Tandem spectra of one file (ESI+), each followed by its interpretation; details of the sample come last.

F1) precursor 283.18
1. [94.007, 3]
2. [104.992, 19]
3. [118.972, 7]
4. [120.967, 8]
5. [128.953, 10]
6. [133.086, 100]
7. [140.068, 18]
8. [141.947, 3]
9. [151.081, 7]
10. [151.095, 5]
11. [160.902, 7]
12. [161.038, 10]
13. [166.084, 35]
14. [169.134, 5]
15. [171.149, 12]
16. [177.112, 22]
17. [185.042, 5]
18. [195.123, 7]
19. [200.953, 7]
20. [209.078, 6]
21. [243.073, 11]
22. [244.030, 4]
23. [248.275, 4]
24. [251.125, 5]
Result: Low-mass fragments fit 133.086 C6H13O3+. Often a marker: 133.086 (polyethylene glycol unit); isomers are possible. Eluted at 201 s.

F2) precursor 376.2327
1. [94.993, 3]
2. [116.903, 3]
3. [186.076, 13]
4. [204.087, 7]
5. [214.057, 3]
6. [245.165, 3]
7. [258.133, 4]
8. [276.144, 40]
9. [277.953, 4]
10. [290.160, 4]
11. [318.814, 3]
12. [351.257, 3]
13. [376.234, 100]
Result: Not annotated. Eluted at 261 s.

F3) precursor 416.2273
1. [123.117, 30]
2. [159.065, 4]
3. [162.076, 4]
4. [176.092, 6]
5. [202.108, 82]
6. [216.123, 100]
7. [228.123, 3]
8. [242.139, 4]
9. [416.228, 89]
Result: Low-mass fragments fit 123.117 C9H15+. Eluted at 187 s.

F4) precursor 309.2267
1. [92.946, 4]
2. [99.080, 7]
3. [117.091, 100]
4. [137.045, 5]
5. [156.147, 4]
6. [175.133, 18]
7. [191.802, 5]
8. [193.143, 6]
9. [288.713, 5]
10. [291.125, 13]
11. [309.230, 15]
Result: Not annotated. Eluted at 273 s.

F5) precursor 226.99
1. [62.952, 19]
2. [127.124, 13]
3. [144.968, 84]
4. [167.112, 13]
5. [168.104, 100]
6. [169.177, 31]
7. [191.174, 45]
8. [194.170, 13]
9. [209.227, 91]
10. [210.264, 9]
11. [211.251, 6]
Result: Likely inorganic or metal-containing ion. A better scan would help confirm this. Confidence 0.78. Eluted at 205 s.

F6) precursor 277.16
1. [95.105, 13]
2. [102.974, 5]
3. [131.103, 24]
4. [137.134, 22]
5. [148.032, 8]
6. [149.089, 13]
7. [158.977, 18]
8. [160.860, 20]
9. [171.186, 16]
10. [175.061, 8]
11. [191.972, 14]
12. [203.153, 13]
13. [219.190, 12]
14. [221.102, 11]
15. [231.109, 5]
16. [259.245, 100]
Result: Low-mass fragments fit 171.186 C10H23N2+. Eluted at 209 s.

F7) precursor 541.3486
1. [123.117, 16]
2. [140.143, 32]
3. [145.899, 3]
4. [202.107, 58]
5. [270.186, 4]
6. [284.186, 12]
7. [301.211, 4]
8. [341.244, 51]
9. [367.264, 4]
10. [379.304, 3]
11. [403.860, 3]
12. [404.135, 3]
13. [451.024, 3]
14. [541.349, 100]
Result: Low-mass fragments fit 140.143 C9H18N+, 123.117 C9H15+. Eluted at 253 s.

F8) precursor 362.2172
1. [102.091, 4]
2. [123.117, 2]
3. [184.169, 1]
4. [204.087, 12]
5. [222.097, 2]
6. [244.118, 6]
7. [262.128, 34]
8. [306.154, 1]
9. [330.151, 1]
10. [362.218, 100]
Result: Low-mass fragments fit 123.117 C9H15+. Eluted at 250 s.

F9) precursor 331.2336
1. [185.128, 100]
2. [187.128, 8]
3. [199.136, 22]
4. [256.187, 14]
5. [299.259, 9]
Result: Unassigned. Eluted at 232 s.

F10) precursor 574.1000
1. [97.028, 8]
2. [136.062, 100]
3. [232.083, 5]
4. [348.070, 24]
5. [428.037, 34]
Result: Not annotated. Eluted at 151 s.

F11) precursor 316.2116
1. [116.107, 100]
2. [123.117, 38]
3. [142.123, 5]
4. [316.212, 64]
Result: Low-mass fragments fit 123.117 C9H15+. Eluted at 227 s.

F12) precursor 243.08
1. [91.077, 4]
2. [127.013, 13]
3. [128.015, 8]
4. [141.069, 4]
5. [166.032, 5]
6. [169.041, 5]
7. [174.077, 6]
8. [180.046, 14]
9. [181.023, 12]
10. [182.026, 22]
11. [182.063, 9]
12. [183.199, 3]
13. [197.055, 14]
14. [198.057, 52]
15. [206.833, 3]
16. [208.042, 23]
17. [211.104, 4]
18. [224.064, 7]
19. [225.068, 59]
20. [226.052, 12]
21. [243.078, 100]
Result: No annotation. Eluted at 241 s.

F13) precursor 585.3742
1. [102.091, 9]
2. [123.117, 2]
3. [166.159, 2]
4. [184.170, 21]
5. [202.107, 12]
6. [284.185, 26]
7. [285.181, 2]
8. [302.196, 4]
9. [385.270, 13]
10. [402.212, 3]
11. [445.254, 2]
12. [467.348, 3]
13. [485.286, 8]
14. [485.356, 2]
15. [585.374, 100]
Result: Low-mass fragments fit 166.159 C11H20N+, 123.117 C9H15+. Eluted at 236 s.

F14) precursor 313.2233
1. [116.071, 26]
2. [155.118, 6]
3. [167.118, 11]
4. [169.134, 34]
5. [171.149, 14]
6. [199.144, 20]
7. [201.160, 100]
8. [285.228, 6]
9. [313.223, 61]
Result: Low-mass fragments fit 116.071 C5H10NO2+. Eluted at 248 s.

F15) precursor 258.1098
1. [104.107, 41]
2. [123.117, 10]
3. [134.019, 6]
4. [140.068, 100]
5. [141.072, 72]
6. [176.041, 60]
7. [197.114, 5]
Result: Low-mass fragments fit 123.117 C9H15+, 104.107 C5H14NO+. Often a marker: 104.107 (choline); isomers are possible. Eluted at 195 s.

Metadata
Species: Papio anubis
Acquired on: LTQ Orbitrap Velos (Thermo Scientific)
Run details: material: fetal cardiac tissue
Dataset: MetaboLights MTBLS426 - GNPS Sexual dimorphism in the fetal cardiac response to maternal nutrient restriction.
